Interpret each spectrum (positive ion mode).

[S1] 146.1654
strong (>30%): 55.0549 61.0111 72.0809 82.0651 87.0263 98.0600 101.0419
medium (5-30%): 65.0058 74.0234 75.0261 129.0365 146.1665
[M+H]+ of C7H19N3; probably spermidine, NCCCCNCCCN or a near isomer. Much of the strong signal is not assigned to this ion. The spectrum may be mixed. Retention time: 12.7 min. Energy setting: 30.

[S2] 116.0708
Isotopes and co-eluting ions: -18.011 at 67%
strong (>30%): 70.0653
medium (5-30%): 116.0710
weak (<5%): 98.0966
[M+H]+ of C5H9NO2, probably Proline, O=C(O)C1CCCN1. Likely class: Carboxylic acids and derivatives. Confidence 0.80. Retention time: 12.8 min. Energy setting: 30.
Chance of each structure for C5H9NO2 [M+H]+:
Proline, O=C(O)C1CCCN1: 0.80
other: 0.20
Annotated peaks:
70.0653 C4H8N+ pyrrolinium (proline/pyrrolidine immonium)
116.0710 C5H10NO2+ (precursor)

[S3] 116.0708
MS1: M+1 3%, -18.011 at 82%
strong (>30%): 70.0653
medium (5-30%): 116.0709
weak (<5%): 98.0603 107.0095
Ion C5H10NO2+, likely [M+H]+ of C5H9NO2; structure open. Likely class: Carboxylic acids and derivatives. Confidence 0.78. Retention time: 12.7 min. Energy setting: 30.
Chance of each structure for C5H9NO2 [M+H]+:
Proline, O=C(O)C1CCCN1: 0.30
other: 0.70
Annotated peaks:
70.0653 C4H8N+ (CH2O2 lost)
98.0603 C5H8NO+ (H2O lost)
116.0709 C5H10NO2+ (precursor)

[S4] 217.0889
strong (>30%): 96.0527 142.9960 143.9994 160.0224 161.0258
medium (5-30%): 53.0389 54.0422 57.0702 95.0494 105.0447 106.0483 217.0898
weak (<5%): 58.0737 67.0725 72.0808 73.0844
Likely magnesium adduct ion: MgC4H16N3O4Na+. Confidence 0.55. Retention time: 12.7 min. Energy setting: 30.

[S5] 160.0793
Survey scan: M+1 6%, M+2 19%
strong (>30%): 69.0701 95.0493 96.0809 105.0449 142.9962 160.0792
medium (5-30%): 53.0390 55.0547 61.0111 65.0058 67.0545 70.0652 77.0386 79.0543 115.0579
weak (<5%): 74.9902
Tentatively 6-methylsulfinylhexanenitrile, C[S+]([O-])CCCCCC#N (C7H13NOS, [M+H]+). Confidence 0.52. Retention time: 12.7 min. Energy setting: 30.
Chance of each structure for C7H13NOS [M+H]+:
6-methylsulfinylhexanenitrile, C[S+]([O-])CCCCCC#N: 0.52
6-(methylthio)hexanenitrile oxide, CSCCCCCC#[N+][O-]: 0.07
other: 0.41
Annotated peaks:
53.0390 C4H5+
55.0547 C4H7+
61.0111 C2H5S+ (C5H9NO lost)
65.0058 CH5OS+ (C6H9N lost)
67.0545 C5H7+ (C2H7NOS lost)
69.0701 C5H9+ (C2H5NOS lost)
70.0652 C4H8N+ (C3H6OS lost)
77.0386 C6H5+ (CH9NOS lost)
79.0543 C6H7+ (CH7NOS lost)
95.0493 C6H7O+ (CH7NS lost)
96.0809 C6H10N+ (CH4OS lost)
115.0579 C6H11S+ (CH3NO lost)
160.0792 C7H14NOS+ (precursor)

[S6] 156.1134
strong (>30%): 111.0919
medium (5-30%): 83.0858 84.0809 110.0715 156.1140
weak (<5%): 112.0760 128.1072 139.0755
Ion C7H14N3O+, likely [M+H]+ of C7H13N3O; structure open. Likely class: Carboxylic acids and derivatives. Confidence 0.72. Retention time: 12.8 min. Energy setting: 30.
Annotated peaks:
83.0858 C6H11+ (CH3N3O lost)
84.0809 C5H10N+ (C2H4N2O lost)
110.0715 C5H8N3+ (C2H6O lost)
111.0919 C6H11N2+ (CH3NO lost)
112.0760 C6H10NO+ (CH4N2 lost)
156.1140 C7H14N3O+ (precursor)

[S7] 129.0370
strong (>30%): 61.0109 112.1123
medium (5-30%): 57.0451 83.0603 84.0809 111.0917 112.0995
Small ions: 83.0603 C4H7N2+, 57.0451 C2H5N2+. Formula: undetermined. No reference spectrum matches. The spectrum may be mixed. Retention time: 12.8 min. Energy setting: 30.

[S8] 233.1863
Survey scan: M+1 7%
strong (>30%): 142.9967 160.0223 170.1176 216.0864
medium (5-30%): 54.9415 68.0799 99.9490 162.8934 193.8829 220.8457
Ion formula probably C11H25N2O3+. Much of the strong signal is not assigned to this ion. Retention time: 12.7 min. Energy setting: 30.

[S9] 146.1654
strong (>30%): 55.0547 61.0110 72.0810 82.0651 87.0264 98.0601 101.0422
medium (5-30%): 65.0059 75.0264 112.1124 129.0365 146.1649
Tentatively spermidine, NCCCCNCCCN (C7H19N3, [M+H]+). Much of the strong signal is not assigned to this ion. The spectrum may be mixed. Retention time: 12.8 min. Energy setting: 30.

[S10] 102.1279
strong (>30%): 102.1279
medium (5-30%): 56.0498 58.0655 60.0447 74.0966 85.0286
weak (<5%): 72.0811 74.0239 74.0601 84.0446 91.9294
Tentatively Triethylamine, CCN(CC)CC (C6H15N, [M+H]+). The spectrum may be mixed. Retention time: 12.7 min. Energy setting: 30.

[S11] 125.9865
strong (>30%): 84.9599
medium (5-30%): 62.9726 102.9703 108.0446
Likely calcium adduct ion: CaC3H4NO2+. Confidence 0.65. Retention time: 12.7 min. Energy setting: 30.

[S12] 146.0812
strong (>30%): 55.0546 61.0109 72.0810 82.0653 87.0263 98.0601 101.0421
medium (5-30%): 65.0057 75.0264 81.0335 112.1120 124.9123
Tentatively N-Isobutyrylglycine, CC(C)C(=O)NCC(=O)O or a related isomer (C6H11NO3, [M+H]+). Confidence 0.64. The spectrum may be mixed. Retention time: 12.7 min. Energy setting: 30.
Chance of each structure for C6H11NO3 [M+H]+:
N-Isobutyrylglycine, CC(C)C(=O)NCC(=O)O: 0.26
O=C(O)C1CCC(O)CN1: 0.04
other: 0.70
Annotated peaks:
55.0546 C4H7+ (C2H5NO3 lost)
72.0810 C4H10N+ (C2H2O3 lost)
81.0335 C5H5O+ (CH7NO2 lost)
82.0653 C5H8N+ (CH2O2 + H2O lost)
98.0601 C5H8NO+ (CH4O2 lost)

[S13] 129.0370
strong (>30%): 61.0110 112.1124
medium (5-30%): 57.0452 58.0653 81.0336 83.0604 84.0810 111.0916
Small ions: 83.0604 C4H7N2+, 81.0336 C5H5O+, 57.0452 C2H5N2+. Formula: undetermined. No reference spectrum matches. The spectrum may be mixed. Retention time: 12.7 min. Energy setting: 30.

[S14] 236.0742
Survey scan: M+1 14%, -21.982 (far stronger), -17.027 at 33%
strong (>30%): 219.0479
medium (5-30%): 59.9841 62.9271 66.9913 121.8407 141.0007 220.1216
Ion formula probably C12H14NO2S+. Confidence 0.85. Retention time: 12.8 min. Energy setting: 30.
Annotated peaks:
141.0007 C6H5O2S+ (C6H9N lost)
219.0479 C12H11O2S+ (NH3 lost)

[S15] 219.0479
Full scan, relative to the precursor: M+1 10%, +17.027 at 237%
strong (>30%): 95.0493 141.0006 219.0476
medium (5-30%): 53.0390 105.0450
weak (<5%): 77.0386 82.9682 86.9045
[M+H]+ of C12H10O2S, probably Diphenylsulfone, O=S(=O)(c1ccccc1)c1ccccc1. Likely class: Benzene and substituted derivatives. Confidence 0.90. Retention time: 12.7 min. Energy setting: 30.
Chance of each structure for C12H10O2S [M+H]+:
Diphenylsulfone, O=S(=O)(c1ccccc1)c1ccccc1: 0.90
other: 0.10
Annotated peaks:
53.0390 C4H5+
95.0493 C6H7O+
141.0006 C6H5O2S+ (C6H6 lost)
219.0476 C12H11O2S+ (precursor)

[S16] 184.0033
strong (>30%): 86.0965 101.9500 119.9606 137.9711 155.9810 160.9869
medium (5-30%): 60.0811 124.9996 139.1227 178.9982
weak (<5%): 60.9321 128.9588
Likely inorganic or metal-containing ion. Confidence 0.80. Retention time: 12.7 min. Energy setting: 30.

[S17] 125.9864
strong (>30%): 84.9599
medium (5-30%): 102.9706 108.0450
Likely calcium adduct ion: CaC3H4NO2+. Confidence 0.65. Retention time: 12.8 min. Energy setting: 30.

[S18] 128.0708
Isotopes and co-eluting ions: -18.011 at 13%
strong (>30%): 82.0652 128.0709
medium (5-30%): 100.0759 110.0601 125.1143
Ion C6H10NO2+, likely [M+H]+ of C6H9NO2; structure open. Confidence 0.82. Retention time: 12.7 min. Energy setting: 30.
Annotated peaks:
82.0652 C5H8N+ (CH2O2 lost)
100.0759 C5H10NO+ (CO lost)
110.0601 C6H8NO+ (H2O lost)
128.0709 C6H10NO2+ (precursor)

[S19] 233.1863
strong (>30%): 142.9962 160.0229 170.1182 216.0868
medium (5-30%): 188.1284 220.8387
Ion formula probably C11H25N2O3+. Much of the strong signal is not assigned to this ion. The spectrum may be mixed. Retention time: 12.8 min. Energy setting: 30.

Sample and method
Organism or sample type: Arabidopsis thaliana
Acquired on: Thermo Q Exactive HF hybrid Orbitrap
This injection: method: HILIC amide, positive mode; material: plant tissue
Dataset: Arabidopsis Nit1 knockout metabolomics
